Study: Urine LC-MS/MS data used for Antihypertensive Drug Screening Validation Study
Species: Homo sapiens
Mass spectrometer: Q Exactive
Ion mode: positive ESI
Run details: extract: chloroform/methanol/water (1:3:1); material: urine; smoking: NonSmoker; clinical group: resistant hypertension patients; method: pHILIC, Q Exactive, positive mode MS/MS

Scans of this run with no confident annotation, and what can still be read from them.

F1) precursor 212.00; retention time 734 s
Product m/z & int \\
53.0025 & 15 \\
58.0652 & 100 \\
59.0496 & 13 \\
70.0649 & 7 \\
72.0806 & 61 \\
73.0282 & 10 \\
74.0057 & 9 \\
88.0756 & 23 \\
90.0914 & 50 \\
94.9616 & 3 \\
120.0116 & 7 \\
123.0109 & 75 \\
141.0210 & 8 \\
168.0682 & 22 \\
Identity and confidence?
No confident formula. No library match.

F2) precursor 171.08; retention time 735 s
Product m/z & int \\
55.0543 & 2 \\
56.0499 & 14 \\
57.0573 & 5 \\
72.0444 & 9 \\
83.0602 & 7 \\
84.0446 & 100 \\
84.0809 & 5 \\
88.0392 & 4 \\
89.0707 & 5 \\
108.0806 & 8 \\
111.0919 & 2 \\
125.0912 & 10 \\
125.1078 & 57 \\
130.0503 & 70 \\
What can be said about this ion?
Low-mass fragments fit 108.0806 C7H10N+. No confident formula. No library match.

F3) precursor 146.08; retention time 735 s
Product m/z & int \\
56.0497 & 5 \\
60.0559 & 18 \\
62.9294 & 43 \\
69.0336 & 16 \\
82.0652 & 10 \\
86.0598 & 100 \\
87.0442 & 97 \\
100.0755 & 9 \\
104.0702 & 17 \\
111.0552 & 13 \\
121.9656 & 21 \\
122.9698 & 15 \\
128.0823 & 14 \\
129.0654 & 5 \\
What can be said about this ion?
Low-mass fragments fit 104.0702 C4H10NO2+, 100.0755 C5H10NO+, 87.0442 C4H7O2+, 86.0598 C4H8NO+, 82.0652 C5H8N+, 69.0336 C4H5O+. No confident formula. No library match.

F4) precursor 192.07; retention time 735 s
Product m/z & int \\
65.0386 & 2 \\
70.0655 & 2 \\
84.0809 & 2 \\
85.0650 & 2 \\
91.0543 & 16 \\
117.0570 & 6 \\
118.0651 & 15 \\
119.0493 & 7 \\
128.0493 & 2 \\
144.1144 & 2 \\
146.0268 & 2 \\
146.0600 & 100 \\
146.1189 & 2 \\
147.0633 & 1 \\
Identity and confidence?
Low-mass fragments fit 118.0651 C8H8N+. No confident formula. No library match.

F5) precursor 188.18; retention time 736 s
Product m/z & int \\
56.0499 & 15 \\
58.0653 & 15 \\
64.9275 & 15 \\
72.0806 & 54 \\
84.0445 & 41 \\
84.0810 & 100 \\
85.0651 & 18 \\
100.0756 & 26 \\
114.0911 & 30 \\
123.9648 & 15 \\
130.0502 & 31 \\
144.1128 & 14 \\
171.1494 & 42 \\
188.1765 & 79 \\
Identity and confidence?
No confident formula. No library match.

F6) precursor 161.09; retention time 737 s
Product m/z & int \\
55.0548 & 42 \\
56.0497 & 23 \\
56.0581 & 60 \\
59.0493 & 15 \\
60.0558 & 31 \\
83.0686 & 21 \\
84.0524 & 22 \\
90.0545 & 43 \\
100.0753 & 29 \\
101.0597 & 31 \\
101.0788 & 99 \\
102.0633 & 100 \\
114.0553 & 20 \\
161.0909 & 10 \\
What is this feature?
Low-mass fragments fit 100.0753 C5H10NO+, 90.0545 C3H8NO2+. No confident formula. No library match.

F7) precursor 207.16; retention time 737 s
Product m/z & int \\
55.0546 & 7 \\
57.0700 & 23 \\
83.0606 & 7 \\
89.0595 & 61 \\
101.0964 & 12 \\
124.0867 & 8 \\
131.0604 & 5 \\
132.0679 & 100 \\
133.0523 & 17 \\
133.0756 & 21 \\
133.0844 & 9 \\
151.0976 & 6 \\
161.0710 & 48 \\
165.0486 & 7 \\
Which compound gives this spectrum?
Low-mass fragments fit 151.0976 C7H11N4+, 133.0756 C8H9N2+, 124.0867 C6H10N3+, 101.0964 C6H13O+, 89.0595 C4H9O2+, 83.0606 C4H7N2+, 57.0700 C4H9+. No confident formula. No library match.

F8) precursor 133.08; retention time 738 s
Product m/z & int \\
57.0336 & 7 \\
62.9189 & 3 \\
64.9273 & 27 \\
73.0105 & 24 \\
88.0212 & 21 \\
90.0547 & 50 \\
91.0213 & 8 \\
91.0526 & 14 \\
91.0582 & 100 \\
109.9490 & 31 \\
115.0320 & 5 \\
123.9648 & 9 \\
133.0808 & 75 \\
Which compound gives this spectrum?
The ion is C4H10N3O2+. The selected precursor is its M+1 isotope peak.
